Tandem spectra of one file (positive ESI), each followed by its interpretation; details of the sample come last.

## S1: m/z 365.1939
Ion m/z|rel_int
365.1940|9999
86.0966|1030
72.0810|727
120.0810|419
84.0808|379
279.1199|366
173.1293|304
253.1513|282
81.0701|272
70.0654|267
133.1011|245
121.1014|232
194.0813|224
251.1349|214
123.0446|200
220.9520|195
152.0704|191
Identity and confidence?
Best ion formula, uncertain: C15H29N2O8+. The call may need more than this one scan. RT 171 s.
Peak formulas, by exact mass: 70.0654 = C4H8N+; 72.0810 = C4H10N+; 81.0701 = C6H9+; 84.0808 = C5H10N+; 86.0966 = C5H12N+; 120.0810 = C8H10N+; 121.1014 = C9H13+; 123.0446 = C7H7O2+; 133.1011 = C10H13+; 152.0704 = C8H10NO2+; 173.1293 = C8H17N2O2+ loss of C7H12O6; 194.0813 = C10H12NO3+ loss of C5H17NO5; 279.1199 = C10H19N2O7+ loss of C5H10O; 365.1940 = precursor

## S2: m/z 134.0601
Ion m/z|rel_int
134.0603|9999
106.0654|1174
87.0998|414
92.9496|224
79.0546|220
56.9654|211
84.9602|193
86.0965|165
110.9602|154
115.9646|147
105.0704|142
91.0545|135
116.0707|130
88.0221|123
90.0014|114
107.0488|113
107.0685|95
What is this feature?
Likely formula C8H7NO ([M+H]+, ion C8H8NO+). RT 142 s.

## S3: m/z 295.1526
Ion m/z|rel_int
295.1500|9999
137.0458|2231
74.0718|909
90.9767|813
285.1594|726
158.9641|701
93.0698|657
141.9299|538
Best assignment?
Small ions: 93.0698 C7H9+, 74.0718 C2H8N3+. RT 177 s.

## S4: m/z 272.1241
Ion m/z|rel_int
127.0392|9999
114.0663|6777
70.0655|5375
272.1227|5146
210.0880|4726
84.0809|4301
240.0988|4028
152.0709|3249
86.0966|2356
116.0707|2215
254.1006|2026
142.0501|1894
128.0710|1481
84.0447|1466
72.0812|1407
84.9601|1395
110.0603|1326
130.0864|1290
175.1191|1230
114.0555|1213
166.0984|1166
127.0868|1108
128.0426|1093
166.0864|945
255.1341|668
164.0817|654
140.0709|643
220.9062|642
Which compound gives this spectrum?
Precursor loses CH4O to 240.0988. Tentative formulas, best first: C11H18N3O5+ (89% of fragment height). Top candidate: [M+H]+ of C11H17N3O5. Under C11H18N3O5+: main product ions: 240.0988 C10H14N3O4+, 210.0880 C9H12N3O3+, 166.0984 C8H12N3O+, 166.0864 C9H12NO2+, 164.0817 C8H10N3O+, 152.0709 C8H10NO2+, 142.0501 C6H8NO3+, 140.0709 C7H10NO2+, 130.0864 C6H12NO2+, 128.0710 C6H10NO2+, 127.0868 C6H11N2O+, 127.0392 C6H7O3+, 114.0663 C4H8N3O+, 114.0555 C5H8NO2+, 110.0603 C6H8NO+, 86.0966 C5H12N+, 84.0809 C5H10N+, 84.0447 C4H6NO+, 72.0812 C4H10N+, 70.0655 C4H8N+. RT 25 s.

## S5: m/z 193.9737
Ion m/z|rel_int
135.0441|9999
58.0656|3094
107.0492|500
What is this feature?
Likely inorganic or metal-containing ion. This scan alone may not settle the call. RT 64 s.

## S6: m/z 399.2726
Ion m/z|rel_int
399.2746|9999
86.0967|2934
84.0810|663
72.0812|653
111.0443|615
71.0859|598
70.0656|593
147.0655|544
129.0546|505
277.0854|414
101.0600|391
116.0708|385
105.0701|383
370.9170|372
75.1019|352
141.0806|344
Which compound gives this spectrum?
Small ions: 116.0708 C5H10NO2+, 111.0443 C6H7O2+, 105.0701 C8H9+, 101.0600 C5H9O2+, 86.0967 C5H12N+, 84.0810 C5H10N+, 72.0812 C4H10N+, 71.0859 C5H11+, 70.0656 C4H8N+. Commonly read as 86.0967 (leucine or isoleucine immonium), 84.0810 (lysine or pipecolate immonium), 70.0656 (proline immonium), though other structures fit. RT 173 s.

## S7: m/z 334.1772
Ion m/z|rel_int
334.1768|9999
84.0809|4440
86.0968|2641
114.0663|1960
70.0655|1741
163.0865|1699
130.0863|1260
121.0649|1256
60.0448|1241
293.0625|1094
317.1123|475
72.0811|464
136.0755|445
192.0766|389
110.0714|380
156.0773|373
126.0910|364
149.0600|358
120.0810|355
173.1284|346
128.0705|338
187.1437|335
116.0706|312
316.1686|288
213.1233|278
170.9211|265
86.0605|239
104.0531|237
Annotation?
Tentative formulas, best first: C17H24N3O4+ (91% of fragment height). Top candidate: [M+H]+ of C17H23N3O4. Under C17H24N3O4+: fragments: 213.1233 C10H17N2O3+, 192.0766 C9H10N3O2+, 187.1437 C9H19N2O2+, 173.1284 C8H17N2O2+, 163.0865 C9H11N2O+, 156.0773 C6H10N3O2+, 149.0600 C9H9O2+, 136.0755 C8H10NO+, 130.0863 C6H12NO2+, 128.0705 C6H10NO2+, 126.0910 C7H12NO+, 121.0649 C8H9O+, 120.0810 C8H10N+, 114.0663 C4H8N3O+, 110.0714 C5H8N3+, 86.0968 C5H12N+, 86.0605 C4H8NO+, 84.0809 C5H10N+, 72.0811 C4H10N+, 70.0655 C4H8N+, 60.0448 C2H6NO+. RT 33 s.

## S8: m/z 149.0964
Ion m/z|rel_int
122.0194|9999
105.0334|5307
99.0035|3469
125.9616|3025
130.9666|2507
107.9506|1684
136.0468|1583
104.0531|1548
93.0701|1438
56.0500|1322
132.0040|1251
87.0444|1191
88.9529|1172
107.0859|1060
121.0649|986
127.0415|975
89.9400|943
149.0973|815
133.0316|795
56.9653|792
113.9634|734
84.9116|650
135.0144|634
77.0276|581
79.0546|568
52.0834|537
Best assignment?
Best ion formula, uncertain: C10H13O+. Some main peaks are unassigned, so the spectrum may be mixed. RT 160 s.

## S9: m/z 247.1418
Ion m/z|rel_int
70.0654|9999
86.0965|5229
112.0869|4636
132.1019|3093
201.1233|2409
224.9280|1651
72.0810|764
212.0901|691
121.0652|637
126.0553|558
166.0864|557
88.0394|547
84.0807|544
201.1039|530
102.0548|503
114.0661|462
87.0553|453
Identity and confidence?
Best ion formula, uncertain: C12H20N2NaO2+. Another ion of the same compound would help confirm this. RT 42 s.
Peak formulas, by exact mass: 70.0654 = C4H8N+ loss of C8H12NNaO2; 72.0810 = C4H10N+ loss of C8H10NNaO2; 84.0807 = C5H10N+ loss of C7H10NNaO2; 86.0965 = C5H12N+ loss of C7H8NNaO2; 87.0553 = C3H7N2O+ loss of C9H13NaO; 88.0394 = C3H6NO2+ loss of C9H14NNa; 102.0548 = C4H8NO2+ loss of C8H12NNa; 121.0652 = C8H9O+ loss of C4H11N2NaO; 126.0553 = C6H8NO2+ loss of C6H12NNa; 132.1019 = C6H14NO2+ loss of C6H6NNa; 166.0864 = C9H12NO2+ loss of C3H8NNa

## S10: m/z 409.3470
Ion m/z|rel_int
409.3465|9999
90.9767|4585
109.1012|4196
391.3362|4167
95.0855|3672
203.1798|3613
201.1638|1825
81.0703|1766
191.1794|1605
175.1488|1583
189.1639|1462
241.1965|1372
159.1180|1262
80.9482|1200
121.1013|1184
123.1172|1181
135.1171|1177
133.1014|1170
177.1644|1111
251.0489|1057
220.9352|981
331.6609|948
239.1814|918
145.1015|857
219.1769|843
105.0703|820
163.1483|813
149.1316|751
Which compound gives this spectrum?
Best ion formula, uncertain: C29H45O+. Another ion of the same compound would help confirm this. RT 417 s.
Peak formulas, by exact mass: 81.0703 = C6H9+; 95.0855 = C7H11+; 105.0703 = C8H9+; 109.1012 = C8H13+; 121.1013 = C9H13+; 123.1172 = C9H15+; 133.1014 = C10H13+; 135.1171 = C10H15+; 145.1015 = C11H13+; 159.1180 = C12H15+; 163.1483 = C12H19+; 175.1488 = C13H19+; 177.1644 = C13H21+; 189.1639 = C14H21+; 191.1794 = C14H23+; 201.1638 = C15H21+; 203.1798 = C15H23+; 241.1965 = C18H25+ loss of C11H20O; 391.3362 = C29H43+ loss of H2O; 409.3465 = precursor

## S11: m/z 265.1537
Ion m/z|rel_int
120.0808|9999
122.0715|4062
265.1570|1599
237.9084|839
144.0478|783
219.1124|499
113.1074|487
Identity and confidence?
Small ions: 120.0808 C8H10N+. Commonly read as 120.0808 (phenylalanine immonium), though other structures fit. RT 82 s.

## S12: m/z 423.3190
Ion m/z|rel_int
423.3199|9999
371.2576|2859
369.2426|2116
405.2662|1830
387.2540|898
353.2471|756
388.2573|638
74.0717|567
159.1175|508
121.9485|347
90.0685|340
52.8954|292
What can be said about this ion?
Ion formula C22H44N2NaO4+; adduct and structure open. Another ion of the same compound would help confirm this. RT 252 s.

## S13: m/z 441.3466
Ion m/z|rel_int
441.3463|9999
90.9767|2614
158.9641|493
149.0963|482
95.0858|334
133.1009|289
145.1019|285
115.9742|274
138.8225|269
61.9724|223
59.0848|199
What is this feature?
Best ion formula, uncertain: C26H46N2NaO2+. Another ion of the same compound would help confirm this. RT 330 s.

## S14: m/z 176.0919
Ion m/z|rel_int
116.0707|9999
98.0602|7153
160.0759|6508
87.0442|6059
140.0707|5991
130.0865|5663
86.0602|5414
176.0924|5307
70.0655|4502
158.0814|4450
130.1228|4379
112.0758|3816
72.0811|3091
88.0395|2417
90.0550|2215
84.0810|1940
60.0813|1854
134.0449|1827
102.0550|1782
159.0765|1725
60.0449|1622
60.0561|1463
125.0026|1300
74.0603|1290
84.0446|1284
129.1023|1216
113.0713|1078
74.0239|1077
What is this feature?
Likely formula C7H13NO4 ([M+H]+, ion C7H14NO4+). Class: Carboxylic acids and derivatives. This scan alone may not settle the call. RT 22 s.
Peak formulas, by exact mass: 60.0449 = C2H6NO+ loss of C5H8O3; 60.0813 = C3H10N+ loss of C4H4O4; 70.0655 = C4H8N+ loss of C3H6O4; 72.0811 = C4H10N+ loss of C3H4O4; 74.0239 = C2H4NO2+ loss of C5H10O2; 74.0603 = C3H8NO+ loss of C4H6O3; 84.0446 = C4H6NO+ loss of C3H8O3; 84.0810 = C5H10N+ loss of C2H4O4; 86.0602 = C4H8NO+ loss of C3H6O3; 87.0442 = C4H7O2+ loss of C3H7NO2; 88.0395 = C3H6NO2+ loss of C4H8O2; 90.0550 = C3H8NO2+ loss of C4H6O2; 98.0602 = C5H8NO+ loss of C2H6O3; 102.0550 = C4H8NO2+ loss of C3H6O2; 112.0758 = C6H10NO+ loss of CH2O2 + H2O; 116.0707 = C5H10NO2+ loss of C2H4O2; 130.0865 = C6H12NO2+ loss of CH2O2; 134.0449 = C4H8NO4+ loss of C3H6; 140.0707 = C7H10NO2+ loss of 2 H2O; 158.0814 = C7H12NO3+ loss of H2O; 176.0924 = precursor

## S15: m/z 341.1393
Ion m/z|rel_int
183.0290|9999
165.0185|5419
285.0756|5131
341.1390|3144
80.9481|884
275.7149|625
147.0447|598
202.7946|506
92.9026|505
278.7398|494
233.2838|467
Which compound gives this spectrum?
Likely 6-Prenylnaringenin, CC(C)=CCc1c(O)cc2c(c1O)C(=O)CC(c1ccc(O)cc1)O2 or a close isomer (C20H20O5, [M+H]+). Class: Flavonoids. RT 316 s.
Possible structures for C20H20O5 [M+H]+ (probability): 8-Prenylnaringenin, CC(C)=CCc1c(O)cc(O)c2c1OC(c1ccc(O)cc1)CC2=O 0.30; 6-Prenylnaringenin, CC(C)=CCc1c(O)cc2c(c1O)C(=O)CC(c1ccc(O)cc1)O2 0.21; none of these 0.49
Peak formulas, by exact mass: 147.0447 = C9H7O2+ loss of C11H14O3; 165.0185 = C8H5O4+ loss of C12H16O; 183.0290 = C8H7O5+ loss of C12H14; 285.0756 = C16H13O5+ loss of C4H8; 341.1390 = precursor

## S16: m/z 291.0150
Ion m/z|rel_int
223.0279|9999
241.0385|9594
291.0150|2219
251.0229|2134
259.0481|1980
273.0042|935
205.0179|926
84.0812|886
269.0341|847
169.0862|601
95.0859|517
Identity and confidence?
Small ions: 84.0812 C5H10N+. RT 154 s.
